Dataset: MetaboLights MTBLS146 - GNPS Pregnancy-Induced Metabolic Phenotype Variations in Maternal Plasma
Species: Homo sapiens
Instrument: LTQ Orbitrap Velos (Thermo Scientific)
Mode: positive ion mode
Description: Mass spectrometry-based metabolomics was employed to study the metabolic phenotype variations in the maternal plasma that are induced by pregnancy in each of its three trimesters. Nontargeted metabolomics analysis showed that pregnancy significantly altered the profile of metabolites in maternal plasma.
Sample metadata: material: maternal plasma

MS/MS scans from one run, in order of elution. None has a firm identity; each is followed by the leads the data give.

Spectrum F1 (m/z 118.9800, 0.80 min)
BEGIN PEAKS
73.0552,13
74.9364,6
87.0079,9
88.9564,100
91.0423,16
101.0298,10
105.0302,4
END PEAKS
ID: Likely inorganic or metal-containing ion. A better scan would help confirm this.

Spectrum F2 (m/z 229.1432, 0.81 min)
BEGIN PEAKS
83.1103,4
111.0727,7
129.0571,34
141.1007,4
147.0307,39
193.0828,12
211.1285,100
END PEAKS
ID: Ion formula probably C12H21O4+. A better scan would help confirm this. Much of the strong signal is not assigned to this ion.

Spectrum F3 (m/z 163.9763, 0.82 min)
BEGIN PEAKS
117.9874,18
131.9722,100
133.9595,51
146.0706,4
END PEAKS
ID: Likely inorganic or metal-containing ion. A better scan would help confirm this.

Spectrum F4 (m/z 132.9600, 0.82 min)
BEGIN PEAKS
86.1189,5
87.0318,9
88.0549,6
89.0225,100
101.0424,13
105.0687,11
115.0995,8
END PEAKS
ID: Likely inorganic or metal-containing ion. A better scan would help confirm this.

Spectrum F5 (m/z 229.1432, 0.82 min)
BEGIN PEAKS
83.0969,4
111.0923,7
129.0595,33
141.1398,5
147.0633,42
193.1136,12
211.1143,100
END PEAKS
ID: Composition C12H21O4+; not identified further. A better scan would help confirm this. Much of the strong signal is not assigned to this ion.

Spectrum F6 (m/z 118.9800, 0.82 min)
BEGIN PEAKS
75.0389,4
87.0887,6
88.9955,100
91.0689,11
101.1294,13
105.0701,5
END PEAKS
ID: Likely inorganic or metal-containing ion. A better scan would help confirm this.

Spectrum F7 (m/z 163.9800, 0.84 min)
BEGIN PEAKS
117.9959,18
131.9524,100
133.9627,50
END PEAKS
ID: Reads as iron adduct ion (FeC6H6NO+). A better scan would help confirm this.

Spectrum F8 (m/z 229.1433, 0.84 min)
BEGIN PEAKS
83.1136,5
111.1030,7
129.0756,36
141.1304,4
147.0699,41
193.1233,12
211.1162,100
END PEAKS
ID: Composition C12H21O4+; not identified further. A better scan would help confirm this. Much of the strong signal is not assigned to this ion.

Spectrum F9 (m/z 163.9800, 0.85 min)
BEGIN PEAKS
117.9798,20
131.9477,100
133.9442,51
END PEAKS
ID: Likely inorganic or metal-containing ion. A better scan would help confirm this.

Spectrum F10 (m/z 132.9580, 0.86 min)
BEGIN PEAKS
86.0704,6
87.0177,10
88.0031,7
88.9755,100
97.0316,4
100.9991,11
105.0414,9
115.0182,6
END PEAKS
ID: Likely inorganic or metal-containing ion. A better scan would help confirm this.

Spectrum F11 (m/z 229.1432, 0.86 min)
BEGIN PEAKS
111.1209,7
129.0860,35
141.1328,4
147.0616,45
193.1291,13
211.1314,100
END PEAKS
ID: C12H21O4+; most likely C12H20O4 as [M+H]+. No structure assigned.
Peaks:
  211.1314 C12H19O3+ (H2O lost)

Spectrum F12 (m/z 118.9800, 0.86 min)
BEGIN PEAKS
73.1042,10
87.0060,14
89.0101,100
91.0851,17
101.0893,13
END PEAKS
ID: Likely inorganic or metal-containing ion. A better scan would help confirm this.

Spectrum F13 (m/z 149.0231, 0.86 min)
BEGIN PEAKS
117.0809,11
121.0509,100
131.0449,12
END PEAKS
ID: Ion formula probably C8H5O3+. A better scan would help confirm this. Much of the strong signal is not assigned to this ion.

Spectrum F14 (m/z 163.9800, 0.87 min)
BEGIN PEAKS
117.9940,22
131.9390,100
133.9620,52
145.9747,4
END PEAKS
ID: Likely inorganic or metal-containing ion. A better scan would help confirm this.

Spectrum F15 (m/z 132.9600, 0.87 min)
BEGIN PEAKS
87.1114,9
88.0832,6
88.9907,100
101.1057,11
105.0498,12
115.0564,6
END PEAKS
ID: Likely inorganic or metal-containing ion. A better scan would help confirm this.
